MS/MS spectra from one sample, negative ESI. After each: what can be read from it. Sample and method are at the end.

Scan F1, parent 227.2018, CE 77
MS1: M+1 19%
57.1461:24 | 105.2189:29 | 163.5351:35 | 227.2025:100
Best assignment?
Ion formula C14H27O2-; adduct and structure open. This scan alone may not settle the call. tR 9.8 min.

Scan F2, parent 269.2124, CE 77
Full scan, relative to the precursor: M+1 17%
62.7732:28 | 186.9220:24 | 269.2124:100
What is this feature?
Tentative composition C16H29O3-. This scan alone may not settle the call. tR 9.8 min.

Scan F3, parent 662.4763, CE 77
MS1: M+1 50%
78.9593:13 [O3P-] | 227.2020:100 [C14H27O2-] | 255.2338:37 [C16H31O2-] | 293.6756:6
Which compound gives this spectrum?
C35H69NO8P-; most likely C35H70NO8P as [M-H]-. No structure assigned. Confidence 0.99. tR 10.0 min.

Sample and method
Organism: Escherichia coli
Acquired on: Thermo Orbitrap Exploris 240
Material: bacterial cell pellet
Strain: clinical isolate
Time: 2 h
Dose: 4x MIC
Data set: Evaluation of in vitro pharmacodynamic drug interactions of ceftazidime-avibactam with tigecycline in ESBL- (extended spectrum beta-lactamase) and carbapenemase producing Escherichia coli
